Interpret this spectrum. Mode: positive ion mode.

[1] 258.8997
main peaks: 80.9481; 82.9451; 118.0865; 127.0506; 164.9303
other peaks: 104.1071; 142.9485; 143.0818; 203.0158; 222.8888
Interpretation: Reads as inorganic or metal-containing ion. This scan alone may not settle the call. (p = 0.77). Observed at 0.7 min.

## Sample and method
Source: Rattus norvegicus
Instrument: Q Exactive
Sex: male
Title: Nicotine Feeding Response Metabolomics
Keywords: nicotine, untargetted metabolomics
